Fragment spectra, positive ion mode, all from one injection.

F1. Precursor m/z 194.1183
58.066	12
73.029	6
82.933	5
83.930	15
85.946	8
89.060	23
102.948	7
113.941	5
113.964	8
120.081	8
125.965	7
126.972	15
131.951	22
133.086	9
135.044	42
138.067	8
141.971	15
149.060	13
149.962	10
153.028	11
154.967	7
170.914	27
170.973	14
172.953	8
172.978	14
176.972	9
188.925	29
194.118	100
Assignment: Ion formula probably C11H16NO2+. A better scan would help confirm this. Eluted at 0.2 min.

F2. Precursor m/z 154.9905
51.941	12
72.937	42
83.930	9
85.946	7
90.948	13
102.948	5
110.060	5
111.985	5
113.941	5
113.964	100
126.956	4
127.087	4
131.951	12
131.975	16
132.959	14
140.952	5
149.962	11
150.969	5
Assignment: Likely inorganic or metal-containing ion. Confidence 0.80. Eluted at 0.2 min.

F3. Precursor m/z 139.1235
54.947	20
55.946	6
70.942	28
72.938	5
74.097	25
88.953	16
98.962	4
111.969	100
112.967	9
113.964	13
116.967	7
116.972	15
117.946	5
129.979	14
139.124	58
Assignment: Ion formula probably C8H15N2+. The call may need more than this one scan. Some main peaks are unassigned, so the spectrum may be mixed. Eluted at 0.2 min.

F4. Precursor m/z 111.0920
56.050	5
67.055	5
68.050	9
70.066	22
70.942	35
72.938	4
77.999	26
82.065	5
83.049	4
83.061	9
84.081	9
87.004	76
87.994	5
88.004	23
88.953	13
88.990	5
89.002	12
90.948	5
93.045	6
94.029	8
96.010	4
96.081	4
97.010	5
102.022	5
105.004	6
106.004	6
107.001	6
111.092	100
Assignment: Ion formula probably C6H11N2+. The call may need more than this one scan. Some main peaks are unassigned, so the spectrum may be mixed. Eluted at 0.2 min.

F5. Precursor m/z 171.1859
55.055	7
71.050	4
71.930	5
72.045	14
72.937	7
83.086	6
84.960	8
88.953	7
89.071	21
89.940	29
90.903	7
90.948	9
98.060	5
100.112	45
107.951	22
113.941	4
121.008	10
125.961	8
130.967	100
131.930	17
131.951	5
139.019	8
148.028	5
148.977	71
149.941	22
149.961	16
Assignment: Ion formula probably C10H23N2+. A better scan would help confirm this. Some main peaks are unassigned, so the spectrum may be mixed. Eluted at 0.2 min.

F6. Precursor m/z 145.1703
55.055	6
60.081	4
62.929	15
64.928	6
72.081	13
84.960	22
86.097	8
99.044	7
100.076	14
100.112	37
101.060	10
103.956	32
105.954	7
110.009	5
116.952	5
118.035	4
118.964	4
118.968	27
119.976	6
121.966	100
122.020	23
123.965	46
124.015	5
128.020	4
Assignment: Ion C8H21N2+, likely [M+H]+ of C8H20N2; structure open. Some main peaks are unassigned, so the spectrum may be mixed. Eluted at 0.2 min.

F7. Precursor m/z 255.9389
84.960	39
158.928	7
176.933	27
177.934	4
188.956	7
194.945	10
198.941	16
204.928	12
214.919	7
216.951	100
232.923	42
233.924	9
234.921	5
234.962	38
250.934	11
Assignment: Likely inorganic or metal-containing ion. Confidence 0.80. Eluted at 0.2 min.

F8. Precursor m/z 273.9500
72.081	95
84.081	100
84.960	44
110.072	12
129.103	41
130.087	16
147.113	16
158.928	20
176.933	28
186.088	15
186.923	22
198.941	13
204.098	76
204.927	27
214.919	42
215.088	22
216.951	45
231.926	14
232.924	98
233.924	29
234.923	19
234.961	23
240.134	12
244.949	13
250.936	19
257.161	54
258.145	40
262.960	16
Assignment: Likely inorganic or metal-containing ion. A better scan would help confirm this. Confidence 0.78. Eluted at 0.2 min.

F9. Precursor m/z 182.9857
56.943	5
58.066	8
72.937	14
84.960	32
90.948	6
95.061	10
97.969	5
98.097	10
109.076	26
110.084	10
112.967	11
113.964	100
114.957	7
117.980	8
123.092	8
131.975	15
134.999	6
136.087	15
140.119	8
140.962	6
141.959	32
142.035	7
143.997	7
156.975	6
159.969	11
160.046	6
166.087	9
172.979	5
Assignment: Likely inorganic or metal-containing ion. A better scan would help confirm this. Confidence 0.78. Eluted at 0.2 min.

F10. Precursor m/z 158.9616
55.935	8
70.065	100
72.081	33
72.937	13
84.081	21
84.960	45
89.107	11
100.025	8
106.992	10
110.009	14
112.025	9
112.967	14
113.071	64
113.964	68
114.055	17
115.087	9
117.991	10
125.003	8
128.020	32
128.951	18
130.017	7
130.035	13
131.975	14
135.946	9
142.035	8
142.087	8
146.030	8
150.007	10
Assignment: Reads as iron adduct ion (FeC3H5NO3+). A better scan would help confirm this. Confidence 0.95. Eluted at 0.2 min.

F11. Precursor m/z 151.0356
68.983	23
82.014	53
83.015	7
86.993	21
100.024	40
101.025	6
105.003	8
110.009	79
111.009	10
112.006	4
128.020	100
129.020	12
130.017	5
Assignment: Reads as magnesium adduct ion (MgC5H7N2O2+). Confidence 0.79. Eluted at 0.2 min.

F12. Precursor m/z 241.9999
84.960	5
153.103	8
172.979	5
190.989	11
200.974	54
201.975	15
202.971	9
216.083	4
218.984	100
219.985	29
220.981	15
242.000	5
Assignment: Likely inorganic or metal-containing ion. Confidence 0.80. Eluted at 0.2 min.

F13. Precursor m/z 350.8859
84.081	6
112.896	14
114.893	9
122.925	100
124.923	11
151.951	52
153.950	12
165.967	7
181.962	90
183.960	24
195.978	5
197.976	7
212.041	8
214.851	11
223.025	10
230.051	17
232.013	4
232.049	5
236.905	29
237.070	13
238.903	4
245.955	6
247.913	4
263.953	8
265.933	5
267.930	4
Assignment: Likely inorganic or metal-containing ion. Confidence 0.80. Eluted at 0.2 min.

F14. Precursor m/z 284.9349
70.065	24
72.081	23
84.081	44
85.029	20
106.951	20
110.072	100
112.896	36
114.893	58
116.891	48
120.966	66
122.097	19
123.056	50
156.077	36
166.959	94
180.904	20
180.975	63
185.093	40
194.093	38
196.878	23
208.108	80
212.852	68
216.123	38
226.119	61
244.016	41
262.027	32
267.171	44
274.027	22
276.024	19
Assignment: Low-mass fragments fit 84.081 C5H10N+, 72.081 C4H10N+, 70.065 C4H8N+. Commonly read as 84.081 (lysine or pipecolate immonium), 70.065 (proline immonium), though other structures fit. Eluted at 0.2 min.

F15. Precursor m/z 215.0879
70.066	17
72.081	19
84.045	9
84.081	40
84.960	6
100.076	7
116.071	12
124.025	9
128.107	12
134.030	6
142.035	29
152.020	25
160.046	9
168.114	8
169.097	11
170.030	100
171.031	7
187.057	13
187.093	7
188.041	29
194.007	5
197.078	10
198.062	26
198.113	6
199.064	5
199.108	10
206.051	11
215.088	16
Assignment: Mass differences fit NH3 to 198.062, C2H4 to 187.057, C2H7N to 170.030. Eluted at 0.2 min.

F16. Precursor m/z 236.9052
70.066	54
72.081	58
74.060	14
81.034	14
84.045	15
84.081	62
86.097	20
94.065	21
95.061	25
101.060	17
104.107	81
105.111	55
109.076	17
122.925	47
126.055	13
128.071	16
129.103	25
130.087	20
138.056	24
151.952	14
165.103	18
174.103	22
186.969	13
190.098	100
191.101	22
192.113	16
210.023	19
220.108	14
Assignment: No confident match or formula. Eluted at 0.3 min.

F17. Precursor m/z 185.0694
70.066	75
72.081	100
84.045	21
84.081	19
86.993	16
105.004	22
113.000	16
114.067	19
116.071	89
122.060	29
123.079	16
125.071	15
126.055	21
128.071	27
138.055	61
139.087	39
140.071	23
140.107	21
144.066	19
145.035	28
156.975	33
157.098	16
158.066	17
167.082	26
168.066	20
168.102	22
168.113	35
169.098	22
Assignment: Low-mass fragments fit 168.066 C8H10NO3+, 144.066 C6H10NO3+, 140.071 C7H10NO2+, 138.055 C7H8NO2+, 128.071 C6H10NO2+, 126.055 C6H8NO2+, 122.060 C7H8NO+, 116.071 C5H10NO2+, 84.045 C4H6NO+, 72.081 C4H10N+, 70.066 C4H8N+. Commonly read as 84.045 (glutamate or glutamine fragment), 70.066 (proline immonium), though other structures fit. Eluted at 0.3 min.

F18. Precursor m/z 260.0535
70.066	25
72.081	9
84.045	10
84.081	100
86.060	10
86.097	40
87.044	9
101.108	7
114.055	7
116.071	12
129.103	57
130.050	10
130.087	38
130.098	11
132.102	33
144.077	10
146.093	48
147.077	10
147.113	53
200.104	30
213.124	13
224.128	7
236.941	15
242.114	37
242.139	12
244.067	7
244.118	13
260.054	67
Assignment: Ion formula probably C6H15NO8P+. The call may need more than this one scan. Eluted at 0.3 min.

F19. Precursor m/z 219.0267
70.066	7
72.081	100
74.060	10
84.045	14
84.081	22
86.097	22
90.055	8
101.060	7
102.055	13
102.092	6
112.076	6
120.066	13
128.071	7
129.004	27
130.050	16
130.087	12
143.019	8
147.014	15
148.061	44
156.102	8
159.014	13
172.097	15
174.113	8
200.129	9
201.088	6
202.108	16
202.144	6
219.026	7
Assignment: Low-mass fragments fit 130.050 C5H8NO3+, 102.055 C4H8NO2+, 90.055 C3H8NO2+, 84.045 C4H6NO+, 74.060 C3H8NO+, 70.066 C4H8N+. Eluted at 0.3 min.

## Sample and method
Sample origin: Homo sapiens
Instrument: Q Exactive
Sample metadata: extract: methanol-water (1:1); method: Q Exactive, C18 reverse phase, positive mode; material form: aqueous; treatment: vegan diet; material: feces
Dataset: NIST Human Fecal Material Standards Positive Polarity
